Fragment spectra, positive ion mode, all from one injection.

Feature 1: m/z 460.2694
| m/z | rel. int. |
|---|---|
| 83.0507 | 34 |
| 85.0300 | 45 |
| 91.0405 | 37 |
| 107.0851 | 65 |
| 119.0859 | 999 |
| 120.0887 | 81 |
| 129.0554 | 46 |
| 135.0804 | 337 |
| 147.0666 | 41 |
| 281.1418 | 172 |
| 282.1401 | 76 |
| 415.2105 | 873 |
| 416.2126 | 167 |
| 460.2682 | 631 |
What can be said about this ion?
Ion formula probably C26H38NO6+. Observed at 365 s.
Assigned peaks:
- m/z 460.2682 precursor
- m/z 415.2105 C24H31O6+
- m/z 147.0666 C6H11O4+
- m/z 135.0804 C9H11O+
- m/z 129.0554 C6H9O3+
- m/z 119.0859 C9H11+
- m/z 107.0851 C8H11+
- m/z 85.0300 C4H5O2+

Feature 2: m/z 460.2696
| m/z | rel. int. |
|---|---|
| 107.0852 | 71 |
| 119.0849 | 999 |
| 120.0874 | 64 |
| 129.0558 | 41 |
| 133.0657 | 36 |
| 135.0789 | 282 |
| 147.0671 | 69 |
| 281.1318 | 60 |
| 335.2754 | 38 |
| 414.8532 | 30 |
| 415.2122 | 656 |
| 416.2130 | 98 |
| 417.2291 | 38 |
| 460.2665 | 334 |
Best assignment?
Ion formula probably C26H38NO6+. Observed at 366 s.
Assigned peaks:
- m/z 460.2665 precursor
- m/z 415.2122 C24H31O6+
- m/z 129.0558 C6H9O3+
- m/z 119.0849 C9H11+
- m/z 107.0852 C8H11+

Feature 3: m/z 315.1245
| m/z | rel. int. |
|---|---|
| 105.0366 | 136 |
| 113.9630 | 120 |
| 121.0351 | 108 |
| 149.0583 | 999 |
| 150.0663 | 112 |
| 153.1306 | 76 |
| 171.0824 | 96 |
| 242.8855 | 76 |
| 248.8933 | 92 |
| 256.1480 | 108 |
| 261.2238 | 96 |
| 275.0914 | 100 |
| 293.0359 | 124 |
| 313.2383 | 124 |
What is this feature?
Ion formula probably C18H19O5+. Observed at 357 s.

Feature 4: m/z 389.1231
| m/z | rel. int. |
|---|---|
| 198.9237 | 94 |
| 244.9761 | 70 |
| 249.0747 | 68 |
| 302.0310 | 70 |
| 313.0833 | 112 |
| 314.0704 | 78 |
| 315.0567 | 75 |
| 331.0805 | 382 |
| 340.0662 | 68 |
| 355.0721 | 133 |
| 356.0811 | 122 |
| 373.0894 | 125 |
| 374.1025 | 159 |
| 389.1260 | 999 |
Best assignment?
Ion formula probably C20H21O8+. Observed at 349 s.

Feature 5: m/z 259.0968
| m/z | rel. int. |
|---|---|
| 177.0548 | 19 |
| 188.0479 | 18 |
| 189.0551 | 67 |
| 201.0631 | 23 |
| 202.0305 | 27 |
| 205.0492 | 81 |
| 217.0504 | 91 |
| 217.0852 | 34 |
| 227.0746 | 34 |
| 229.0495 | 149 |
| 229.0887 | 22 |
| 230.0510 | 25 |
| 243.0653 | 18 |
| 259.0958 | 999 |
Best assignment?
C15H15O4+; most likely C15H14O4 as [M+H]+. No structure assigned. Observed at 356 s.
Candidates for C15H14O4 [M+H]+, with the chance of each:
- Xanthoxyletin, COc1c2c(cc3oc(=O)ccc13)OC(C)(C)C=C2 24%
- 5-Methoxyseselin, COc1cc2c(c3oc(=O)ccc13)C=CC(C)(C)O2 7%
- something else 69%
Assigned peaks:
- m/z 259.0958 precursor
- m/z 243.0653 C14H11O4+
- m/z 229.0495 C13H9O4+
- m/z 217.0852 C13H13O3+
- m/z 217.0504 C12H9O4+
- m/z 205.0492 C11H9O4+
- m/z 189.0551 C11H9O3+
- m/z 177.0548 C10H9O3+

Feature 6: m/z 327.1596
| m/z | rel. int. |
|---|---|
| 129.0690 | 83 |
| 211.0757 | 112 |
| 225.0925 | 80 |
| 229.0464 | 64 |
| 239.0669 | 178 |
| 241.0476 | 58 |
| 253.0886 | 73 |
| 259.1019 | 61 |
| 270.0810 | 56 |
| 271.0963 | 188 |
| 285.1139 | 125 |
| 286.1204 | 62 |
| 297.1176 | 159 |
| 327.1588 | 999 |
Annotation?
Ion formula C20H23O4+; adduct and structure open. Observed at 345 s.

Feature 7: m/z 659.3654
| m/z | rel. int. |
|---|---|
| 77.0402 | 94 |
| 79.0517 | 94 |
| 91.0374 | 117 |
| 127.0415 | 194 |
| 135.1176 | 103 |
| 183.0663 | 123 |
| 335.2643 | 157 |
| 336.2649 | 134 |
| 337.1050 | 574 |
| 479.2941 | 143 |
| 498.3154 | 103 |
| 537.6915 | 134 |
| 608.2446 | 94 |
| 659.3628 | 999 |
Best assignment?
Ion formula probably C33H55O13+. A better scan would help confirm this. Observed at 375 s.

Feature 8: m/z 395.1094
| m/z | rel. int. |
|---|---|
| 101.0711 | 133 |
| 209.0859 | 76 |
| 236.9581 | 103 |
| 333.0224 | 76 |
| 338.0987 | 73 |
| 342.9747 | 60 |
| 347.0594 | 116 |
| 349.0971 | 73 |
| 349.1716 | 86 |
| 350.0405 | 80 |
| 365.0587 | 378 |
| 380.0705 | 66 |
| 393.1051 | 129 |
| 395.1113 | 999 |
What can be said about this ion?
Ion formula probably C20H20NaO7+. A better scan would help confirm this. Observed at 343 s.

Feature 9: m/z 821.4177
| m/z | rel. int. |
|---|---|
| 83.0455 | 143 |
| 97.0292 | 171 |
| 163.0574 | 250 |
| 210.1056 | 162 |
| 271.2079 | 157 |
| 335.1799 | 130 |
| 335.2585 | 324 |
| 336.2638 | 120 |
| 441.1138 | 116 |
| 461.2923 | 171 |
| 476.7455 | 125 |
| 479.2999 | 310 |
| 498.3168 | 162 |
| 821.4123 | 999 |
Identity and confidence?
Ion formula probably C39H65O18+. Observed at 354 s.
Assigned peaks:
- m/z 821.4123 precursor
- m/z 479.2999 C27H43O7+
- m/z 461.2923 C27H41O6+
- m/z 441.1138 C30H17O4+
- m/z 335.2585 C21H35O3+
- m/z 335.1799 C26H23+
- m/z 271.2079 C19H27O+
- m/z 97.0292 C5H5O2+

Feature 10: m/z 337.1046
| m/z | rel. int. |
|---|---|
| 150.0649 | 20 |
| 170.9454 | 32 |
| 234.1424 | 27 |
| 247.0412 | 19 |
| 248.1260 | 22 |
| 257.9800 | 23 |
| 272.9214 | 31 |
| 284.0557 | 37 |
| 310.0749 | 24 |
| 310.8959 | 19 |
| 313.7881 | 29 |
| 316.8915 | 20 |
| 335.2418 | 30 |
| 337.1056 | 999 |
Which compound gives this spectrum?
Ion formula probably C18H18NaO5+. This ion alone may not settle the call. Observed at 353 s.

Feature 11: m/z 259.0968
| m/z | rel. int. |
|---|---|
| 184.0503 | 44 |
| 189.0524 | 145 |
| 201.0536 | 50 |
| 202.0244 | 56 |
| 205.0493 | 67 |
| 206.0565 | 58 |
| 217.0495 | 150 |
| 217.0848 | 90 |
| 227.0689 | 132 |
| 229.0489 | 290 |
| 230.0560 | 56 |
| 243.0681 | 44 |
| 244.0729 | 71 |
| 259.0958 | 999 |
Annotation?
C15H15O4+; most likely C15H14O4 as [M+H]+. No structure assigned. Observed at 360 s.
Candidates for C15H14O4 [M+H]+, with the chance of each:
- Xanthoxyletin, COc1c2c(cc3oc(=O)ccc13)OC(C)(C)C=C2 24%
- 5-Methoxyseselin, COc1cc2c(c3oc(=O)ccc13)C=CC(C)(C)O2 7%
- something else 69%
Assigned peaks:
- m/z 259.0958 precursor
- m/z 229.0489 C13H9O4+
- m/z 227.0689 C14H11O3+
- m/z 217.0848 C13H13O3+
- m/z 217.0495 C12H9O4+
- m/z 205.0493 C11H9O4+
- m/z 201.0536 C12H9O3+

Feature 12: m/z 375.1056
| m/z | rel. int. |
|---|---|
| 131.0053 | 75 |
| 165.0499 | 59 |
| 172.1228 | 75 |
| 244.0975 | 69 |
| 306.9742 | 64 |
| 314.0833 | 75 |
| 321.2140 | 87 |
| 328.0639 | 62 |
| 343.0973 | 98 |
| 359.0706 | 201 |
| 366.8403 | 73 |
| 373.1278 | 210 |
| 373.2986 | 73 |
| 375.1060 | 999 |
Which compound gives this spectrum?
Ion formula probably C18H14F3N4O2+. Observed at 351 s.

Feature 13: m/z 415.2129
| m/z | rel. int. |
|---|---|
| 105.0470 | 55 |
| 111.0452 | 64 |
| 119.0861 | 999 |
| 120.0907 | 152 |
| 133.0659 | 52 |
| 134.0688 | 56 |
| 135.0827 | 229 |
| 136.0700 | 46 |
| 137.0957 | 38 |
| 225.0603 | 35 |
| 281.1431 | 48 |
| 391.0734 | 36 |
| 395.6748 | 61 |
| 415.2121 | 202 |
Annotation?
C24H31O6+; most likely C24H30O6 as [M+H]+. No structure assigned. Observed at 367 s.
Assigned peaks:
- m/z 415.2121 precursor
- m/z 133.0659 C9H9O+
- m/z 119.0861 C9H11+
- m/z 111.0452 C6H7O2+

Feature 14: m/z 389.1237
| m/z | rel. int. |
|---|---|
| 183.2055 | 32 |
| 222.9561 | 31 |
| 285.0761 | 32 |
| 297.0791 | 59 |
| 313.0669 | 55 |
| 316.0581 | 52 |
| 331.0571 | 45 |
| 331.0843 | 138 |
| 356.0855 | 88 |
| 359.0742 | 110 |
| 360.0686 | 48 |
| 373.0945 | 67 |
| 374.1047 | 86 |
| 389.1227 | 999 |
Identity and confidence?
Likely Artemetin, COc1ccc(-c2oc3cc(OC)c(OC)c(O)c3c(=O)c2OC)cc1OC or a close isomer (C20H20O8, [M+H]+). Observed at 354 s.

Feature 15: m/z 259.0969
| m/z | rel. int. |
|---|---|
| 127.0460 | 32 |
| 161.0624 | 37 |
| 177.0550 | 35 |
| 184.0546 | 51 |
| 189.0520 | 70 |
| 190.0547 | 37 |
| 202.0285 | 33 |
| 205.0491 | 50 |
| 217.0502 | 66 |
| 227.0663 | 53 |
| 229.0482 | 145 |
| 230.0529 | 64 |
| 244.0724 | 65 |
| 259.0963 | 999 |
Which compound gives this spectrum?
C15H15O4+; most likely C15H14O4 as [M+H]+. No structure assigned. Observed at 365 s.

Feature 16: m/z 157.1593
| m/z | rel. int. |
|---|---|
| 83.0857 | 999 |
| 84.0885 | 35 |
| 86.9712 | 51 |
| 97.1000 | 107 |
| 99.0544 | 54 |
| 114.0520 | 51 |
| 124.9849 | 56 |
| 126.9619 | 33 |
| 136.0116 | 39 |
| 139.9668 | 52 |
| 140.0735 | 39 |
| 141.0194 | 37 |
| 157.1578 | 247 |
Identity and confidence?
C10H21O+; most likely C10H20O as [M+H]+. No structure assigned. A better scan would help confirm this. Observed at 346 s.
Candidates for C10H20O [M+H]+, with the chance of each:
- Menthol(-), CC1CCC(C(C)C)C(O)C1 35%
- Carvomenthol, CC(C)C1CCC(C)C(O)C1 8%
- p-Menthan-4-ol, CC1CCC(O)(C(C)C)CC1 5%
- something else 52%
Assigned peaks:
- m/z 157.1578 precursor
- m/z 97.1000 C7H13+
- m/z 83.0857 C6H11+

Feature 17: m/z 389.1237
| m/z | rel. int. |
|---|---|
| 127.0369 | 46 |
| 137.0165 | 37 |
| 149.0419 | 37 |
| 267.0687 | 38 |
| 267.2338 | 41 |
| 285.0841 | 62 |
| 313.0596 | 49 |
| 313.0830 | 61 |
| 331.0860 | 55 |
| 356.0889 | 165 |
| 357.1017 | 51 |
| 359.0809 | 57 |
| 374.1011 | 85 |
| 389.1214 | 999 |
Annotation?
Ion formula C20H21O8+; adduct and structure open. A better scan would help confirm this. Observed at 346 s.

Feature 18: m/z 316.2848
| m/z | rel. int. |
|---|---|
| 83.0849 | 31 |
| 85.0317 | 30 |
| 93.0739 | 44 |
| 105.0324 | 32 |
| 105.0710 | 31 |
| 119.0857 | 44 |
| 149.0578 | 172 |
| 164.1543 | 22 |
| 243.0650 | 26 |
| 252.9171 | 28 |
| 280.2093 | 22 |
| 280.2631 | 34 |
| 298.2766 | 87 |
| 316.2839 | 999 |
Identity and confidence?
Ion formula probably C18H38NO3+. Observed at 361 s.

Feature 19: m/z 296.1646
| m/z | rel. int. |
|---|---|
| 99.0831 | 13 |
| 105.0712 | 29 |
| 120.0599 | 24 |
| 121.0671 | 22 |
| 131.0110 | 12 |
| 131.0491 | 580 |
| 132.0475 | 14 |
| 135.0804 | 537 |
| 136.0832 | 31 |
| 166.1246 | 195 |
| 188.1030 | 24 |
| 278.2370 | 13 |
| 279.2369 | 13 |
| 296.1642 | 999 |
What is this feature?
Ion formula C19H22NO2+; adduct and structure open. A better scan would help confirm this. Observed at 343 s.
Assigned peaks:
- m/z 296.1642 precursor
- m/z 135.0804 C9H11O+
- m/z 131.0491 C9H7O+
- m/z 105.0712 C8H9+

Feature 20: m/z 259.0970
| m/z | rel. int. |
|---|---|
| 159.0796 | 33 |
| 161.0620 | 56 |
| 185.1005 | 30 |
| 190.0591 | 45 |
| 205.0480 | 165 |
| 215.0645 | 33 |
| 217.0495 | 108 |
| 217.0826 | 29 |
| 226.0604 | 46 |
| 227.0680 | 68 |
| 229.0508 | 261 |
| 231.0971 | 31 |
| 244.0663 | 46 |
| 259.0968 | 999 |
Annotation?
C15H15O4+; most likely C15H14O4 as [M+H]+. No structure assigned. Observed at 366 s.

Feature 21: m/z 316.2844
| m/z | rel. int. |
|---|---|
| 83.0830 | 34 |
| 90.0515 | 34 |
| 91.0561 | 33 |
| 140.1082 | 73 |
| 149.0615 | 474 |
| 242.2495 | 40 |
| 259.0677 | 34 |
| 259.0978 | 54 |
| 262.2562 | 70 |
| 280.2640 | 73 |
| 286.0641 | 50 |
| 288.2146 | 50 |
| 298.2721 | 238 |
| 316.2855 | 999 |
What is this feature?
Ion formula C18H38NO3+; adduct and structure open. Observed at 359 s.

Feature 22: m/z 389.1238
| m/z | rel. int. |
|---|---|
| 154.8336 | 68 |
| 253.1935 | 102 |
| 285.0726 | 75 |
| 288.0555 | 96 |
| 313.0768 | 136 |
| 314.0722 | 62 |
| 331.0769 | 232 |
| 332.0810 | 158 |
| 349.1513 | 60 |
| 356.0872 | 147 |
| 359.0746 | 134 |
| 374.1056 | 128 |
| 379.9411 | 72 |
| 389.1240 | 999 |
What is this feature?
Ion formula C20H21O8+; adduct and structure open. A better scan would help confirm this. Observed at 347 s.

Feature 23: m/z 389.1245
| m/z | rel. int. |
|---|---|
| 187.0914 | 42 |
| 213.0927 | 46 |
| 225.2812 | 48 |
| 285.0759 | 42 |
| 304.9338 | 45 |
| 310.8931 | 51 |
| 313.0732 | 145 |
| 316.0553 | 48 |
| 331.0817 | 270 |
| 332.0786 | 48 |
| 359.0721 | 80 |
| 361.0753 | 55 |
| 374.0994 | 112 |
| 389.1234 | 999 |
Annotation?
Ion formula C20H21O8+; adduct and structure open. A better scan would help confirm this. Observed at 344 s.

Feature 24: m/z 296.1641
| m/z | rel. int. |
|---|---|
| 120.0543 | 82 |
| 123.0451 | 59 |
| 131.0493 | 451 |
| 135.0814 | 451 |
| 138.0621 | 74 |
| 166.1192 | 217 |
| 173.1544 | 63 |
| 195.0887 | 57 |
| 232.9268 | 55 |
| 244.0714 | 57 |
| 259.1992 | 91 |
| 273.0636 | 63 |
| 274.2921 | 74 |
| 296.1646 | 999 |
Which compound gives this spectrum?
Ion formula probably C19H22NO2+. Observed at 345 s.

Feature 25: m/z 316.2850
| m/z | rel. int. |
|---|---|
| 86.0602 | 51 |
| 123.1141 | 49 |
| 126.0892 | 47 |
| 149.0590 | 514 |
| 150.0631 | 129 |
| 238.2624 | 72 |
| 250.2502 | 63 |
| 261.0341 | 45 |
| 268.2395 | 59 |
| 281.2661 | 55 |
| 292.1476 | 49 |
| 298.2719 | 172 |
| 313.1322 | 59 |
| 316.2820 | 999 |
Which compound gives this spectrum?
Ion formula probably C18H38NO3+. Observed at 362 s.

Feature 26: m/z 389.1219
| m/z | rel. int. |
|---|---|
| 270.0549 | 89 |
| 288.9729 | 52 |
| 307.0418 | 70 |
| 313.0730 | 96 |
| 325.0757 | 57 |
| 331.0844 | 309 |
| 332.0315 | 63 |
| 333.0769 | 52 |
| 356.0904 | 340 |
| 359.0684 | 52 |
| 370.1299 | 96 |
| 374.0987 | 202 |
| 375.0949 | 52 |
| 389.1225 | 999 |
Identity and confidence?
Likely Artemetin, COc1ccc(-c2oc3cc(OC)c(OC)c(O)c3c(=O)c2OC)cc1OC or a close isomer (C20H20O8, [M+H]+). Class: Flavonoids. Observed at 343 s.
Candidates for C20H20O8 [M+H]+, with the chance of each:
- Artemetin, COc1ccc(-c2oc3cc(OC)c(OC)c(O)c3c(=O)c2OC)cc1OC 34%
- COc1cc(OC)cc(-c2oc3cc(OC)c(O)c(OC)c3c(=O)c2OC)c1 5%
- Myricetin 3,7,3',4',5'-O-Methylether, COc1cc(O)c2c(=O)c(OC)c(-c3cc(OC)c(OC)c(OC)c3)oc2c1 4%
- something else 57%
Assigned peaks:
- m/z 389.1225 precursor
- m/z 331.0844 C17H15O7+
- m/z 313.0730 C17H13O6+

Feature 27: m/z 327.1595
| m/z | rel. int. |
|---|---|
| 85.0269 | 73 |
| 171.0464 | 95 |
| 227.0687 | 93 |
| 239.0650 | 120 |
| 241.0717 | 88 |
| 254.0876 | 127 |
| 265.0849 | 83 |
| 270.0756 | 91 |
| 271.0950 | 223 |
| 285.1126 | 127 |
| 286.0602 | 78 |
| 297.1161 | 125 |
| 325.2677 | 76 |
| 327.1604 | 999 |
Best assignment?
Ion formula C20H23O4+; adduct and structure open. Observed at 342 s.

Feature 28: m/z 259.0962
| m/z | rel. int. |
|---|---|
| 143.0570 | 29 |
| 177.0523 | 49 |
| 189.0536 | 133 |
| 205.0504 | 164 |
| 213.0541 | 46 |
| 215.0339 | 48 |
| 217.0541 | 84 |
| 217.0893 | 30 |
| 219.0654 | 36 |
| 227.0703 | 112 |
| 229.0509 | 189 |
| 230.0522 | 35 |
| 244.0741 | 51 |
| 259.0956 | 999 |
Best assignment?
C15H15O4+; most likely C15H14O4 as [M+H]+. No structure assigned. Observed at 361 s.
Candidates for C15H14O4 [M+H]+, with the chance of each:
- CC1=CCc2c(cc(O)c3c(=O)cc(C)oc23)OC1 5%
- Alloxanthoxyletin, COc1cc2oc(=O)ccc2c2c1C=CC(C)(C)O2 4%
- Ptaeroxylin, CC1=CCc2c(cc3oc(C)cc(=O)c3c2O)OC1 3%
- something else 88%
Assigned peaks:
- m/z 259.0956 precursor
- m/z 229.0509 C13H9O4+
- m/z 227.0703 C14H11O3+
- m/z 219.0654 C12H11O4+
- m/z 215.0339 C12H7O4+
- m/z 213.0541 C13H9O3+
- m/z 205.0504 C11H9O4+
- m/z 189.0536 C11H9O3+

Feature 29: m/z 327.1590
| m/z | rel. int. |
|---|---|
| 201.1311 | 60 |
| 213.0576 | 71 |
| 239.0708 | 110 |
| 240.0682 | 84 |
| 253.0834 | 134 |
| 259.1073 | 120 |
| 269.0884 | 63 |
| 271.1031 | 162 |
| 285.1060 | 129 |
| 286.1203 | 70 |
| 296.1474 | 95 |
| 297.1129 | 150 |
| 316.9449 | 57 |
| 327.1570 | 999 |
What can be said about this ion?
Ion formula probably C20H23O4+. Observed at 343 s.

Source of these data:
Sample origin: Citrus sinensis
Acquired on: maXis 4G
Preparation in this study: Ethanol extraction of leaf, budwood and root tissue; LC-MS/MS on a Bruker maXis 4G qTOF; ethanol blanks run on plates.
Run details: disease rating: 2.5; extract: ethanol; strain: Valencia scion; genotype: rootstock Swingle; setting: orchard grove; material: Budwood
Project: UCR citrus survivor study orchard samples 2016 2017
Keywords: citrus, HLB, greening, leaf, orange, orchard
